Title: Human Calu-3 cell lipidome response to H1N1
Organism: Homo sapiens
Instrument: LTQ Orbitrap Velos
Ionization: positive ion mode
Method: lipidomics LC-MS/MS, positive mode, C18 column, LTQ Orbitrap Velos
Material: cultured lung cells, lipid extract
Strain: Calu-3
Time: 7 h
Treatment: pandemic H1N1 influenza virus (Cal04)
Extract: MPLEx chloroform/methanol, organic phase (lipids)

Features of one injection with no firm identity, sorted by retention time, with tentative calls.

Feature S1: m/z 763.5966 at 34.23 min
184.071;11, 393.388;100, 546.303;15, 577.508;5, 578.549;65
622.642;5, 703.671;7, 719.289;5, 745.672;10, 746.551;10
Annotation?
Ion formula probably C41H84N2O8P+. Much of the strong signal is not assigned to this ion.

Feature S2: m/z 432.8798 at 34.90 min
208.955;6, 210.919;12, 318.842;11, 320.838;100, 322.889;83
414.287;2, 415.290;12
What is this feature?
Likely inorganic or metal-containing ion. Estimated probability 0.65.

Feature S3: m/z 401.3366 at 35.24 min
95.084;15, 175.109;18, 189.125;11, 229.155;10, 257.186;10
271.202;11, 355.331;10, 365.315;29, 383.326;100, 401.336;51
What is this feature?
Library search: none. Tentative formulas, best first: C22H45N2O4+ 0.82. If right, neutral C22H44N2O4, [M+H]+. Under C22H45N2O4+: assigned ions: 383.326 C22H43N2O3+, 365.315 C22H41N2O2+, 355.331 C21H43N2O2+, 271.202 C14H27N2O3+, 257.186 C13H25N2O3+, 229.155 C11H21N2O3+. Mass differences fit H2O to 383.326, 2 H2O to 365.315, CH2O2 to 355.331.

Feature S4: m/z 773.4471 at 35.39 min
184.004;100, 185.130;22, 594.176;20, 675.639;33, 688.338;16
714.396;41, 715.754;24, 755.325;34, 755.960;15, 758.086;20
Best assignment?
Ion formula probably C41H66NaO12+. A better scan would help confirm this.

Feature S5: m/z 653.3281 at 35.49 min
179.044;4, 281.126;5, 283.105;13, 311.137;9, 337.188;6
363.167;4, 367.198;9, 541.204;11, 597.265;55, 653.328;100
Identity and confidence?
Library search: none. Tentative formulas, best first: C32H49N2O12+ 0.23. Mass differences fit C4H8 to 597.265.

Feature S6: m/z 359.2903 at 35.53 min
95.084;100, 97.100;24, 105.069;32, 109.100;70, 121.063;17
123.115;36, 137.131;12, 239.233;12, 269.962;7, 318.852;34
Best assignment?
Ion formula probably C22H40NaO2+. This ion alone may not settle the call.

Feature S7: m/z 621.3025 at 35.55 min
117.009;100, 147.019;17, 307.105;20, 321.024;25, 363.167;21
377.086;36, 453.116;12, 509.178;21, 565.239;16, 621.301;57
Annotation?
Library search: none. Tentative formulas, best first: C31H45N2O11+ 0.10. Mass differences fit C4H8 to 565.239.

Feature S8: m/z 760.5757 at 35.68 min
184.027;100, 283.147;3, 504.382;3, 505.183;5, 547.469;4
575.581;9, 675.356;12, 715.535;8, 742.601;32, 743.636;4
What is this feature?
Ion formula probably C42H81NO8P+. What was isolated is the M+2 isotope of that ion.

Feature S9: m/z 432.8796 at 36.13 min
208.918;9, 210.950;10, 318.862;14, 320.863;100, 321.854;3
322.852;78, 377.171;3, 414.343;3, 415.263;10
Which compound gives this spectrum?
Likely inorganic or metal-containing ion. A better scan would help confirm this. Estimated probability 0.76.

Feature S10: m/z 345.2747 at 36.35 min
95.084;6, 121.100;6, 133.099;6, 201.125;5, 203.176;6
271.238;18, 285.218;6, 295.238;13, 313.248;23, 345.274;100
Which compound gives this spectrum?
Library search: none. Tentative formulas, best first: C18H37N2O4+ 0.26. Mass differences fit CH4O to 313.248.

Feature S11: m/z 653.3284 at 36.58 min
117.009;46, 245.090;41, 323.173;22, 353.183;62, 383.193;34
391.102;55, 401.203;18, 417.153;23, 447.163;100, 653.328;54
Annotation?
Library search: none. Tentative formulas, best first: C32H49N2O12+ 0.08.

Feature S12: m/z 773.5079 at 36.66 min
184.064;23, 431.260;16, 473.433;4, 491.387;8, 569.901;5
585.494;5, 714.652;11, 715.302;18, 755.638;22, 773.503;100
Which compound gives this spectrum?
Ion formula probably C40H74N2O10P+. A better scan would help confirm this.

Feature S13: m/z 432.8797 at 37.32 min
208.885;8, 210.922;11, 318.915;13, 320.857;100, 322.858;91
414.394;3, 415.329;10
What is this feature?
Likely inorganic or metal-containing ion. Estimated probability 0.80.

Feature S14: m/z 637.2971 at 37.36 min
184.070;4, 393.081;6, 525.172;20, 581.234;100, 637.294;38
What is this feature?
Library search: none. Tentative formulas, best first: C34H46NaO10+ 0.31. Mass differences fit C4H8 to 581.234.

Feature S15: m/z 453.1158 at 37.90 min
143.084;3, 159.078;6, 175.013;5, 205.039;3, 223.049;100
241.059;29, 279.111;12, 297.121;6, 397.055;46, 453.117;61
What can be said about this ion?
Ion formula probably C22H22NaO9+. A better scan would help confirm this. Much of the strong signal is not assigned to this ion.
